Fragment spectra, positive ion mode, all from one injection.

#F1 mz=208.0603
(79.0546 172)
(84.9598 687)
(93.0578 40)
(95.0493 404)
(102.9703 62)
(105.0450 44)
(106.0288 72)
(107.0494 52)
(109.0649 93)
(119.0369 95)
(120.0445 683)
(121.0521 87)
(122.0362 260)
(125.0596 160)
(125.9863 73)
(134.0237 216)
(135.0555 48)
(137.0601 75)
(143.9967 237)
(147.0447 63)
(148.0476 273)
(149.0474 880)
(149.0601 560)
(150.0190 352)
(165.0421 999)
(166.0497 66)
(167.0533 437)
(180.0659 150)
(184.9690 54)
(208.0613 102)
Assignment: Tentative composition C10H10NO4+. Estimated probability 0.69. tR 168 s.
Peak formulas, by exact mass: 208.0613 = C10H10NO4+ precursor; 180.0659 = C9H10NO3+ loss of CO; 166.0497 = C8H8NO3+ loss of C2H2O; 165.0421 = C8H7NO3+•; 150.0190 = C7H4NO3+ loss of C3H6O; 149.0601 = C9H9O2+ loss of CHNO2; 149.0474 = C8H7NO2+•; 147.0447 = C9H7O2+ loss of CH3NO2; 137.0601 = C8H9O2+ loss of C2HNO2; 134.0237 = C7H4NO2+ loss of C3H6O2; 125.0596 = C7H9O2+ loss of C3HNO2; 122.0362 = C7H6O2+•; 120.0445 = C7H6NO+ loss of C3H4O3; 109.0649 = C7H9O+ loss of C3HNO3; 107.0494 = C7H7O+; 106.0288 = C6H4NO+; 95.0493 = C6H7O+; 79.0546 = C6H7+

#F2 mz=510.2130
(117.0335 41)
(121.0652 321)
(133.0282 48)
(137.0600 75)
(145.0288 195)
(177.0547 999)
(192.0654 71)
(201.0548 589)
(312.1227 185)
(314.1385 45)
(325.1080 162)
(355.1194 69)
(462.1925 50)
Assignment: [M+H]+ of C28H31NO8, probably Erythro-canabisine H, COc1cc(C(O)C(CO)Oc2ccc(C=CC(=O)NCCc3ccc(O)cc3)cc2OC)ccc1O. Likely class: Lignan glycosides. Estimated probability 0.75. tR 188 s.
Peak formulas, by exact mass: 462.1925 = C27H28NO6+ loss of CH4O2; 355.1194 = C20H19O6+; 325.1080 = C19H17O5+; 314.1385 = C18H20NO4+ from *Oc1ccc(C=CC(=O)NCCc2ccc(O)cc2)cc1OC; 312.1227 = C18H18NO4+ from *Oc1ccc(C=CC(=O)NCCc2ccc(O)cc2)cc1OC; 201.0548 = C12H9O3+; 192.0654 = C10H10NO3+; 177.0547 = C10H9O3+ feruloyl acylium; 145.0288 = C9H5O2+; 137.0600 = C8H9O2+; 133.0282 = C8H5O2+; 121.0652 = C8H9O+ from *CCc1ccc(O)cc1; 117.0335 = C8H5O+
Possible structures for C28H31NO8 [M+H]+ (probability): Erythro-canabisine H, COc1cc(C(O)C(CO)Oc2ccc(C=CC(=O)NCCc3ccc(O)cc3)cc2OC)ccc1O, p=0.75; none of these, p=0.25

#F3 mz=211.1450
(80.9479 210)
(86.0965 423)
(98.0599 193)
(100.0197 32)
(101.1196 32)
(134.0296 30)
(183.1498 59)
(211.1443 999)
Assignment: [M+H]+ of C11H18N2O2; a weak lead is Cyclo(proline-leucine), CC(C)CC1NC(=O)C2CCCN2C1=O or something close to it. Likely class: Carboxylic acids and derivatives. Estimated probability 0.53. tR 184 s.
Peak formulas, by exact mass: 211.1443 = C11H19N2O2+ precursor; 183.1498 = C10H19N2O+ loss of CO; 98.0599 = C5H8NO+; 86.0965 = C5H12N+
Possible structures for C11H18N2O2 [M+H]+ (probability): Cyclo(proline-leucine), CC(C)CC1NC(=O)C2CCCN2C1=O, p=0.43; none of these, p=0.57

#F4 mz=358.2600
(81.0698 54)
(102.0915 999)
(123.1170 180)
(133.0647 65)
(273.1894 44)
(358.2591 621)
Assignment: Tentative composition C19H36NO5+. Estimated probability 0.61. tR 187 s.
Peak formulas, by exact mass: 358.2591 = C19H36NO5+ precursor; 133.0647 = C9H9O+; 123.1170 = C9H15+; 102.0915 = C5H12NO+; 81.0698 = C6H9+
Possible structures for C19H35NO5 [M+H]+ (probability): CCCCOC(=O)CCC(=O)OC1CC(C)(C)N(CCO)C(C)(C)C1 (in silico), p=0.12; none of these, p=0.88

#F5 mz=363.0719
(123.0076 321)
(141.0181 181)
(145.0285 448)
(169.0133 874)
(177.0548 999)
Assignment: Ion C17H15O9+, likely [M+H]+ of C17H14O9; structure open. Estimated probability 0.81. tR 203 s.
Peak formulas, by exact mass: 177.0548 = C10H9O3+; 169.0133 = C7H5O5+; 145.0285 = C9H5O2+; 141.0181 = C6H5O4+

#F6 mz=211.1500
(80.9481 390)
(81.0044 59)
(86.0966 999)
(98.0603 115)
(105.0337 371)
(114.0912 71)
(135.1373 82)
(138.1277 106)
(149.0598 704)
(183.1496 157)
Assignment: Formula: undetermined. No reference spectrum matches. tR 178 s.

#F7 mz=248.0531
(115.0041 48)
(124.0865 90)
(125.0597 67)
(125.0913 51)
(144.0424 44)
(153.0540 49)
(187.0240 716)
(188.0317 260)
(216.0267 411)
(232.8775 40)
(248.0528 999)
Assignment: Tentatively HDMBOA, COc1ccc2c(c1)OC(O)C(=O)N2OC (C10H11NO5, [M+Na]+). This ion alone may not settle the call. Estimated probability 0.61. tR 169 s.
Peak formulas, by exact mass: 248.0528 = C10H11NNaO5+ precursor; 216.0267 = C9H7NNaO4+ loss of CH4O; 188.0317 = C8H7NNaO3+ loss of C2H4O2; 187.0240 = C8H6NNaO3+•; 153.0540 = C8H9O3+ loss of C2H2NNaO2; 144.0424 = C7H7NNaO+; 125.0597 = C7H9O2+

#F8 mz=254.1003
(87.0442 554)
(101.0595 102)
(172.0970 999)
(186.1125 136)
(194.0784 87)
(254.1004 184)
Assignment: Tentatively 2-[acetyl(2-acetyloxyethyl)amino]ethyl acetate, CC(=O)OCCN(CCOC(C)=O)C(C)=O (C10H17NO5, [M+Na]+). Likely class: Carboxylic acids and derivatives. Estimated probability 0.65. tR 200 s.
Peak formulas, by exact mass: 254.1004 = C10H17NNaO5+ precursor; 194.0784 = C8H13NNaO3+ loss of C2H4O2; 186.1125 = C9H16NO3+ loss of CHNaO2; 172.0970 = C8H14NO3+ loss of C2H3NaO2; 101.0595 = C5H9O2+; 87.0442 = C4H7O2+
Possible structures for C10H17NO5 [M+Na]+ (probability): 2-[acetyl(2-acetyloxyethyl)amino]ethyl acetate, CC(=O)OCCN(CCOC(C)=O)C(C)=O, p=0.65; none of these, p=0.35

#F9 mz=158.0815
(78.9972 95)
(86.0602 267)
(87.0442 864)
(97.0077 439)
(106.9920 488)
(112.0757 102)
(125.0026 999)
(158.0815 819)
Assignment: Tentative composition C7H12NO3+. tR 184 s.

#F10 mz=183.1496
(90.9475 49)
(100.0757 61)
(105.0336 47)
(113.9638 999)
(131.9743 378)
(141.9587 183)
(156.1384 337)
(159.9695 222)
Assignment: Ion formula C10H19N2O+; adduct and structure open. A better scan would help confirm this. Much of the strong signal is not assigned to this ion. tR 186 s.

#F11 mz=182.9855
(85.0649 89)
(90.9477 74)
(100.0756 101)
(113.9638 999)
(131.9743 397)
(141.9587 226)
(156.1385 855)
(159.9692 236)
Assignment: Likely inorganic or metal-containing ion. Estimated probability 0.80. tR 173 s.

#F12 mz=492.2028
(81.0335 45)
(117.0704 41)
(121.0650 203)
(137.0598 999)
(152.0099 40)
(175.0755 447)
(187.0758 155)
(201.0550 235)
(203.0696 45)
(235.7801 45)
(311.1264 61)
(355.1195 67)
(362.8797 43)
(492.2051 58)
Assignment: Tentative composition C28H30NO7+. Estimated probability 0.83. tR 183 s.
Peak formulas, by exact mass: 492.2051 = C28H30NO7+ precursor; 355.1195 = C20H19O6+; 311.1264 = C19H19O4+; 203.0696 = C12H11O3+; 201.0550 = C12H9O3+; 187.0758 = C12H11O2+; 175.0755 = C11H11O2+; 137.0598 = C8H9O2+; 121.0650 = C8H9O+; 117.0704 = C9H9+; 81.0335 = C5H5O+

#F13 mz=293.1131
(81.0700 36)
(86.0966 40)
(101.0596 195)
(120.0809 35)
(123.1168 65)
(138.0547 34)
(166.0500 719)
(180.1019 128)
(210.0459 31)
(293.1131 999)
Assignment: Candidate ion formulas, none certain: C14H17N2O5+, score 0.85. Top candidate: [M+H]+ of C14H16N2O5. If C14H17N2O5+: peaks explained: 180.1019 C10H14NO2+, 166.0500 C8H8NO3+, 138.0547 C7H8NO2+, 120.0809 C8H10N+, 101.0596 C5H9O2+, 86.0966 C5H12N+, 81.0700 C6H9+. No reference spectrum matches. tR 172 s.

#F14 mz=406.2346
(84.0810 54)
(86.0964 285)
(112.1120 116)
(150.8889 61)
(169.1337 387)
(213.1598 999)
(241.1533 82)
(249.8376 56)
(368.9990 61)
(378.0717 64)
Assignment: Ion C21H32N3O5+, likely [M+H]+ of C21H31N3O5; structure open. A better scan would help confirm this. Estimated probability 0.87. tR 180 s.
Peak formulas, by exact mass: 213.1598 = C11H21N2O2+; 169.1337 = C9H17N2O+; 112.1120 = C7H14N+; 86.0964 = C5H12N+; 84.0810 = C5H10N+

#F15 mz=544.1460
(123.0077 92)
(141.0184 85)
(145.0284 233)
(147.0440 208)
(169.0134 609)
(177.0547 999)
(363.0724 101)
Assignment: Ion C26H26NO12+, likely [M+NH4]+ of C26H22O12; structure open. Estimated probability 0.74. tR 201 s.
Peak formulas, by exact mass: 363.0724 = C17H15O9+; 177.0547 = C10H9O3+; 169.0134 = C7H5O5+; 147.0440 = C9H7O2+; 145.0284 = C9H5O2+; 141.0184 = C6H5O4+

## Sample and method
Organism or sample type: Zea mays
Mass spectrometer: Q-Exactive
Preparation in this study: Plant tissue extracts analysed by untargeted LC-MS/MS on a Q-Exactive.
Treatment: uninoculated control
Time: time point T3
Material: root
Study: Corn Time Laps II
Accession: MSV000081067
